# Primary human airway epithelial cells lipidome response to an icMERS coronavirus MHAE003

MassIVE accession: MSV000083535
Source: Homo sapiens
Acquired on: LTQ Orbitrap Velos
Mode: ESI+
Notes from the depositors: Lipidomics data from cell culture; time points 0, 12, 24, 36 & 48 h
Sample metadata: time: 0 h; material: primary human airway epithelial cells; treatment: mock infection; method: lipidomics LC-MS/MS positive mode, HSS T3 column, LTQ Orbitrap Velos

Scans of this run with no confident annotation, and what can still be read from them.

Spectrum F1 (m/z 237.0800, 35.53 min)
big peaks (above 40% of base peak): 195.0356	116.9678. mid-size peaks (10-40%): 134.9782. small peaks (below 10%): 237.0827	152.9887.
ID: Likely calcium adduct ion: CaC8H21O3S+. Confidence 0.93.

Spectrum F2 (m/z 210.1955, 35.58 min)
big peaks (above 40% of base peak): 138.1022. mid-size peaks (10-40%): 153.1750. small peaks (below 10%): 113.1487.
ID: C12H24N3+; most likely C12H23N3 as [M+H]+. No structure assigned. Confidence 0.89.
Fragment ions: 138.1022 = C7H12N3+

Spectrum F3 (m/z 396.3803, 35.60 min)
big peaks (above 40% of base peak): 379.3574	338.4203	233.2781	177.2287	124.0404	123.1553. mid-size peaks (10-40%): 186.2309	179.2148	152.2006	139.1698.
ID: Tentative composition C25H50NO2+. A better scan would help confirm this. Some main peaks are unassigned, so the spectrum may be mixed.

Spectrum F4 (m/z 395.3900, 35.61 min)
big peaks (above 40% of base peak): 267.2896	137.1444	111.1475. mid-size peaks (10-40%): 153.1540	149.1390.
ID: The ion is C26H51O2+. A better scan would help confirm this. Some main peaks are unassigned, so the spectrum may be mixed.

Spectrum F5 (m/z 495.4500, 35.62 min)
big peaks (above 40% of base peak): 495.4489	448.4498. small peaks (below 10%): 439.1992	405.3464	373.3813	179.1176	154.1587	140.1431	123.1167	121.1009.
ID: Candidate ion formulas, none certain: C30H59N2O3+ (score 0.56, explains 87%). If right, neutral C30H58N2O3, [M+H]+. Under C30H59N2O3+: fragments: 154.1587 C10H20N+, 140.1431 C9H18N+. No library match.

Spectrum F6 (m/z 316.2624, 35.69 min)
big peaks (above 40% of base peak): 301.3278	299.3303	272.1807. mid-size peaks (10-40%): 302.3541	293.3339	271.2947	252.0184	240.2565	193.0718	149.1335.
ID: Tentative composition C21H34NO+. A better scan would help confirm this. Some main peaks are unassigned, so the spectrum may be mixed.

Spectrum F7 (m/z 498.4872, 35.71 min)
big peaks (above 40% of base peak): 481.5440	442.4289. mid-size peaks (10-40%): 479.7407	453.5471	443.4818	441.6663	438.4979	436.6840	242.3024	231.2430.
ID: Tentative composition C31H64NO3+. A better scan would help confirm this.

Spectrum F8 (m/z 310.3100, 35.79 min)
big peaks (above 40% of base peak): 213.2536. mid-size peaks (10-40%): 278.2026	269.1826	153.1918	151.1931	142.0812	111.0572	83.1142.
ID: Tentative composition C20H40NO+. A better scan would help confirm this. Some main peaks are unassigned, so the spectrum may be mixed.

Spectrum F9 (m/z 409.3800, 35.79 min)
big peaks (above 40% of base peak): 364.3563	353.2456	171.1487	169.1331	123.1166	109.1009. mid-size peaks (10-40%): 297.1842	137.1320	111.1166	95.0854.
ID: By mass alone: 137.1320 C10H17+, 123.1166 C9H15+, 111.1166 C8H15+, 109.1009 C8H13+, 95.0854 C7H11+. Formula: undetermined. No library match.

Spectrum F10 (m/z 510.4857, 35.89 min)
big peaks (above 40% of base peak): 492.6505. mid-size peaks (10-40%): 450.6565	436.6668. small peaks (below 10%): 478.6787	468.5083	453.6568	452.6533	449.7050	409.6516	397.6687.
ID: Tentative composition C32H64NO3+.

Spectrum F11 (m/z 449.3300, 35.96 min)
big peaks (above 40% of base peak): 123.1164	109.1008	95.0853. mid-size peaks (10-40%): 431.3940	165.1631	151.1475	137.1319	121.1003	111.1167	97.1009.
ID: By mass alone: 165.1631 C12H21+, 151.1475 C11H19+, 137.1319 C10H17+, 123.1164 C9H15+, 121.1003 C9H13+, 111.1167 C8H15+, 109.1008 C8H13+, 97.1009 C7H13+, 95.0853 C7H11+. Formula: undetermined. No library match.

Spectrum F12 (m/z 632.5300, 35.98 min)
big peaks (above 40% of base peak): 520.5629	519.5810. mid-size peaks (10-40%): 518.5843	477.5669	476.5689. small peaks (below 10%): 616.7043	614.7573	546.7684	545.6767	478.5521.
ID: Reads as inorganic or metal-containing ion. Confidence 0.80.

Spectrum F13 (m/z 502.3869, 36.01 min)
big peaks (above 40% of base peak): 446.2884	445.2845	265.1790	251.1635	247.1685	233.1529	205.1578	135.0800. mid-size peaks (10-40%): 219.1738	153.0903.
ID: Formula: undetermined. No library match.

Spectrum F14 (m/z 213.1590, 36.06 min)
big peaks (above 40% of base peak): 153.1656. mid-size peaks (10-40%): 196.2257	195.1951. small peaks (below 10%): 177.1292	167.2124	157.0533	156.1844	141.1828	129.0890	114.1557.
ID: Tentative composition C11H21N2O2+. Some main peaks are unassigned, so the spectrum may be mixed.

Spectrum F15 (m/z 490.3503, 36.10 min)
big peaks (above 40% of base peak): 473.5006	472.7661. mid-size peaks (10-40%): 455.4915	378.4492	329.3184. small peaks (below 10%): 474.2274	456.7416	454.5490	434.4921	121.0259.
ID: Tentative composition C29H48NO5+. A better scan would help confirm this. Some main peaks are unassigned, so the spectrum may be mixed.

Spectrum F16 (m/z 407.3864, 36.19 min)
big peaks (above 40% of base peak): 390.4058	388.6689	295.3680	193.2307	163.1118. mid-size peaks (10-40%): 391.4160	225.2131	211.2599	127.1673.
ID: The ion is C27H51O2+. A better scan would help confirm this. Some main peaks are unassigned, so the spectrum may be mixed.

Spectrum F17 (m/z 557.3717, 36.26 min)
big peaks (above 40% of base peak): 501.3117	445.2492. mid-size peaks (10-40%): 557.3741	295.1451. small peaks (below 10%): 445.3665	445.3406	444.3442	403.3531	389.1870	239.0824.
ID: Precursor loses C4H8 to 501.3117. Candidate ion formulas, none certain: C36H49N2O3+ (score 0.14, explains 96%). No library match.

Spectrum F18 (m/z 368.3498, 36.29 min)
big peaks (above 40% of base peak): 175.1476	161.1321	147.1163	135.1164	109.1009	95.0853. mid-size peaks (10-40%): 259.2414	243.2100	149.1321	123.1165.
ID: By mass alone: 161.1321 C12H17+, 149.1321 C11H17+, 147.1163 C11H15+, 135.1164 C10H15+, 123.1165 C9H15+, 109.1009 C8H13+, 95.0853 C7H11+. Candidate ion formulas, none certain: C23H46NO2+ (score 0.32, explains 70%). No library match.

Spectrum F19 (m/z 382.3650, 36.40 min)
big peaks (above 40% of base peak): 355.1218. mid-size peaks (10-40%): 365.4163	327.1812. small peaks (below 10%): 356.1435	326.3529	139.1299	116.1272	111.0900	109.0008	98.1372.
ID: The ion is C24H48NO2+. A better scan would help confirm this. Some main peaks are unassigned, so the spectrum may be mixed.

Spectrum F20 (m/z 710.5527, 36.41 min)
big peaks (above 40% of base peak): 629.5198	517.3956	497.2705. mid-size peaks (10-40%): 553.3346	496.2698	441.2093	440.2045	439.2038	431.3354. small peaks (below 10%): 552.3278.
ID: Tentative composition C41H76NO8+. Confidence 0.51.
Fragment ions: 431.3354 = C24H47O6+

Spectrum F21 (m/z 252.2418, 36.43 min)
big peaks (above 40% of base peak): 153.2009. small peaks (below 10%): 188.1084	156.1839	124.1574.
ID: The ion is C15H30N3+. A better scan would help confirm this. Some main peaks are unassigned, so the spectrum may be mixed.

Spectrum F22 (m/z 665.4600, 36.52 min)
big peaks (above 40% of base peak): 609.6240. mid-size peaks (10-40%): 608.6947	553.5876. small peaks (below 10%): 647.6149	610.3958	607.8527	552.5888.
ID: Tentative composition C42H64O4P+. The selected precursor is its M+2 isotope peak.

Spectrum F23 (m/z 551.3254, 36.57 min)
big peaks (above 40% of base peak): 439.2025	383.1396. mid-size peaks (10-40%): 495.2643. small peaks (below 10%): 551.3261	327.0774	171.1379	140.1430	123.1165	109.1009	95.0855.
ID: Tentatively bis(2,4-ditert-butylphenyl) phenyl phosphate, CC(C)(C)c1ccc(OP(=O)(Oc2ccccc2)Oc2ccc(C(C)(C)C)cc2C(C)(C)C)c(C(C)(C)C)c1 or a related isomer (C34H47O4P, [M+H]+). Likely class: Organic phosphoric acids and derivatives. Confidence 0.52.
Chance of each structure for C34H47O4P [M+H]+: bis(2,4-ditert-butylphenyl) phenyl phosphate, CC(C)(C)c1ccc(OP(=O)(Oc2ccccc2)Oc2ccc(C(C)(C)C)cc2C(C)(C)C)c(C(C)(C)C)c1, p=0.34 | not listed, p=0.66
Fragment ions: 551.3261 = C34H48O4P+ precursor | 495.2643 = C30H40O4P+ | 439.2025 = C26H32O4P+ | 383.1396 = C22H24O4P+ | 327.0774 = C18H16O4P+

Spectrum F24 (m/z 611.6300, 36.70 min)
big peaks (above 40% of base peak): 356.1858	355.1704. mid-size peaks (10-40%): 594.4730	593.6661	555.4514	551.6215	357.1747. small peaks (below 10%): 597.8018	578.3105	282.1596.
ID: Reads as siloxane background ion. A better scan would help confirm this. Confidence 0.93.

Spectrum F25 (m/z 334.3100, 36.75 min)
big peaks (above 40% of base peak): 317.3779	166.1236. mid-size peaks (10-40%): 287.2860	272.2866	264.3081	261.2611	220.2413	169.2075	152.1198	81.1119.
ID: Tentative composition C22H40NO+. Some main peaks are unassigned, so the spectrum may be mixed.

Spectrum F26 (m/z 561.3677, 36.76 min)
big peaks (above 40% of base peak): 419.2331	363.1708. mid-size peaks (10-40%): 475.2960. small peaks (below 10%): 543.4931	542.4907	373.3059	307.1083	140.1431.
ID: Candidate ion formulas, none certain: C35H49N2O4+ (score 0.11, explains 90%). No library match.

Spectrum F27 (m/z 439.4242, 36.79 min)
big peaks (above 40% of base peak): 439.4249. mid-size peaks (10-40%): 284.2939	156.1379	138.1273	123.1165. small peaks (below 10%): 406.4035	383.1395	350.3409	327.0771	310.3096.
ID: Tentatively CCCCCCCCCCCCCCCCCC(=O)NC1CC(C)(C)N(O)C(C)(C)C1 or a related isomer (C27H54N2O2, [M+H]+). Confidence 0.63.
Chance of each structure for C27H54N2O2 [M+H]+: CCCCCCCCCCCCCCCCCC(=O)NC1CC(C)(C)N(O)C(C)(C)C1, p=0.63 | not listed, p=0.37
Fragment ions: 439.4249 = C27H55N2O2+ precursor | 350.3409 = C23H44NO+ | 310.3096 = C20H40NO+ | 284.2939 = C18H38NO+ | 156.1379 = C9H18NO+ | 138.1273 = C9H16N+ | 123.1165 = C9H15+

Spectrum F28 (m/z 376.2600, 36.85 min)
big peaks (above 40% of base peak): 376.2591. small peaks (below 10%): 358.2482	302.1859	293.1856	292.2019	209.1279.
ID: Tentatively CC(C)(C)C(=O)Nc1cc(NC(=O)C(C)(C)C)cc(NC(=O)C(C)(C)C)c1 or a related isomer (C21H33N3O3, [M+H]+). Confidence 0.52.
Chance of each structure for C21H33N3O3 [M+H]+: CC(C)(C)C(=O)Nc1cc(NC(=O)C(C)(C)C)cc(NC(=O)C(C)(C)C)c1, p=0.44 | not listed, p=0.56
Fragment ions: 376.2591 = C21H34N3O3+ precursor | 358.2482 = C21H32N3O2+ | 302.1859 = C17H24N3O2+ | 293.1856 = C16H25N2O3+ | 292.2019 = C16H26N3O2+ | 209.1279 = C11H17N2O2+

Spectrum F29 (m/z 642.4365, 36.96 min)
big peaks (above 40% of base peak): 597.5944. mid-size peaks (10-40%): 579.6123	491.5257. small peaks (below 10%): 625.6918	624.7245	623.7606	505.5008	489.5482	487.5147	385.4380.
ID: Tentative composition C38H60NO7+. A better scan would help confirm this. Some main peaks are unassigned, so the spectrum may be mixed.

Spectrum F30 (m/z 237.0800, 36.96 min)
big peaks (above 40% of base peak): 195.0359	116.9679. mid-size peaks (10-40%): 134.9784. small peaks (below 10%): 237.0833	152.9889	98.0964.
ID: Likely calcium adduct ion: CaC8H21O3S+. Confidence 0.93.

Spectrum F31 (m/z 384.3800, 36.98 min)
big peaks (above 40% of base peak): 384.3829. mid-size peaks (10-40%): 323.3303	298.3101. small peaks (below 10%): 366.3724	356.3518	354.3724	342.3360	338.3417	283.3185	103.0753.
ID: Tentative composition C24H50NO2+. Confidence 0.79.
Fragment ions: 384.3829 = C24H50NO2+ precursor | 366.3724 = C24H48NO+ | 356.3518 = C22H46NO2+ | 354.3724 = C23H48NO+ | 342.3360 = C21H44NO2+ | 338.3417 = C22H44NO+ | 323.3303 = C22H43O+ | 298.3101 = C19H40NO+ | 103.0753 = C5H11O2+

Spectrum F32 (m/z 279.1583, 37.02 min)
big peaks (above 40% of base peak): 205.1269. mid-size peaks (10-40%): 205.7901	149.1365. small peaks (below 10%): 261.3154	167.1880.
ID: Tentative composition C16H23O4+. Some main peaks are unassigned, so the spectrum may be mixed.

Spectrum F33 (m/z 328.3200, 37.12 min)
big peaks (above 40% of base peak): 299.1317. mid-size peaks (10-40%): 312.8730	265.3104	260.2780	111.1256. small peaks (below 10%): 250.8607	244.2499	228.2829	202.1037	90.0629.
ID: The ion is C20H42NO2+. Some main peaks are unassigned, so the spectrum may be mixed.

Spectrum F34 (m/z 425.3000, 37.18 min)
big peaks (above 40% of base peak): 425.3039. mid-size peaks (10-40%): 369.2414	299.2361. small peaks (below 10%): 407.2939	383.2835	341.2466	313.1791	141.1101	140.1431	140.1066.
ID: Tentative composition C28H41O3+. A better scan would help confirm this. Confidence 0.78.
Fragment ions: 425.3039 = C28H41O3+ precursor | 407.2939 = C28H39O2+ | 369.2414 = C24H33O3+ | 341.2466 = C23H33O2+ | 299.2361 = C21H31O+
